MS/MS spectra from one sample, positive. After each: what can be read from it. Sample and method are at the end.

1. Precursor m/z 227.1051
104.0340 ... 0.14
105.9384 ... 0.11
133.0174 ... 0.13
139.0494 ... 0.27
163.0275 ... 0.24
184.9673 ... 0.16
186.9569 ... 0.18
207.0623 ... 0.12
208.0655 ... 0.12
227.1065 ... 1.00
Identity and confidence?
No confident formula. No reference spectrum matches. tR 2.0 min.

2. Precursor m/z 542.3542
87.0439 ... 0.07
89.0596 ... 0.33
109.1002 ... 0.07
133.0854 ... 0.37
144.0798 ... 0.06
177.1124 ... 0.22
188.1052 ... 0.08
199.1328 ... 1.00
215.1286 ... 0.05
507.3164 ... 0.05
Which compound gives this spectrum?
Low-mass fragments fit 89.0596 C4H9O2+, 87.0439 C4H7O2+. No confident formula. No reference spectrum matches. tR 2.9 min.

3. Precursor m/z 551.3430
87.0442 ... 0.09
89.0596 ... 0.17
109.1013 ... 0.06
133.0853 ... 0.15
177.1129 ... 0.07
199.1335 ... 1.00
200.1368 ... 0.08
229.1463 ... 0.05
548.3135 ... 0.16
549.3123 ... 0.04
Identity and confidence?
Low-mass fragments fit 109.1013 C8H13+, 89.0596 C4H9O2+, 87.0442 C4H7O2+. No confident formula. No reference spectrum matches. tR 2.9 min.

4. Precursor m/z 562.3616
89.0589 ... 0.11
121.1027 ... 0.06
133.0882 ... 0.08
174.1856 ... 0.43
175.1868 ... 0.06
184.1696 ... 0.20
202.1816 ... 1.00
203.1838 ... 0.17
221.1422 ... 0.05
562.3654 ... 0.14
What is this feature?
Low-mass fragments fit 174.1856 C10H24NO+, 89.0589 C4H9O2+. No confident formula. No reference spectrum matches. tR 3.1 min.

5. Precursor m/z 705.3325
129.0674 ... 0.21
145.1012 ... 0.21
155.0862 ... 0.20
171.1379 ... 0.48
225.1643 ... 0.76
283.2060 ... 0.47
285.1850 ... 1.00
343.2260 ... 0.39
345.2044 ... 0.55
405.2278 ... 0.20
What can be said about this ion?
Low-mass fragments fit 155.0862 C12H11+, 145.1012 C11H13+. Tentative formulas, best first: C33H53O16+ 0.46. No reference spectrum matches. tR 3.6 min.

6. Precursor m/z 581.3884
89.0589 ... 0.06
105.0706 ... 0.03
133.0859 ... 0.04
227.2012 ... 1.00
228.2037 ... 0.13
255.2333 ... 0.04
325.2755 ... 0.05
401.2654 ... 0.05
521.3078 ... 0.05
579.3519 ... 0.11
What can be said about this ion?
[M+H]+ of C29H56O11; a weak lead is CCCCCCCCCCCC(=O)OCCOCCOCCOCCOCCOCCOCCOCCC(=O)O or something close to it. tR 4.9 min.
Ranked candidates for C29H56O11 [M+H]+: CCCCCCCCCCCC(=O)OCCOCCOCCOCCOCCOCCOCCOCCC(=O)O (0.25) | CCCCCCCCCCCC(=O)OCCOCCOCCOCCOCCOCCOCCOCC(=O)OC (0.14) | something else (0.61)
Annotated peaks: m/z 325.2755 C20H37O3+ | m/z 255.2333 C16H31O2+ | m/z 227.2012 C14H27O2+ | m/z 133.0859 C6H13O3+ | m/z 89.0589 C4H9O2+

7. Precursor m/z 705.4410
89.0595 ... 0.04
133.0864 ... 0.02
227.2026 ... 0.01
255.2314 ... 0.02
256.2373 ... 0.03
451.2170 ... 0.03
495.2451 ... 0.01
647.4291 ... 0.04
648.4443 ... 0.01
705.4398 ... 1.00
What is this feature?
Low-mass fragments fit 133.0864 C6H13O3+, 89.0595 C4H9O2+. No confident formula. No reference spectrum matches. tR 5.1 min.

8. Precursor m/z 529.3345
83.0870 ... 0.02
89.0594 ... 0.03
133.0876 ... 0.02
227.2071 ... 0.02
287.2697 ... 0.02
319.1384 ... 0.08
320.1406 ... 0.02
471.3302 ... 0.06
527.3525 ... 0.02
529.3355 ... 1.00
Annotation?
Ion C26H50NaO9+, likely [M+Na]+ of C26H50O9; structure open. This scan alone may not settle the call. tR 5.3 min.
Ranked candidates for C26H50O9 [M+Na]+: CCCCCCCCCCCCCC(=O)OCCOCCOCCOCCOCCOCC(=O)O (in silico) (0.19) | something else (0.81)
Annotated peaks: m/z 529.3355 C26H50NaO9+ precursor | m/z 319.1384 C14H23O8+ | m/z 89.0594 C4H9O2+

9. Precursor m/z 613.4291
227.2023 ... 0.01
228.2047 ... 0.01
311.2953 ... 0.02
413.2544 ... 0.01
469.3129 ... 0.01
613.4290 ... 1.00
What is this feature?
[M+Na]+ of C32H62O9; a weak lead is CCCCCCCCCCCC(=O)OCCOCCOCCOCCOCCOCCOC(=O)CCCCCCC or something close to it. Another ion of the same compound would help confirm this. tR 6.7 min.
Annotated peaks: m/z 613.4290 C32H62NaO9+ precursor | m/z 469.3129 C24H46NaO7+ (loss of C8H16O2) | m/z 311.2953 C20H39O2+

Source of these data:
MS platform: maXis
Study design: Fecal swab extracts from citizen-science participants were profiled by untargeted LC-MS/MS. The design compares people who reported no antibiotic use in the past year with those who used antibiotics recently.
Run type: blank
Method: RP C18 LC-MS/MS positive, maXis qTOF
Dataset: AMG 500 antibiotics 09222016
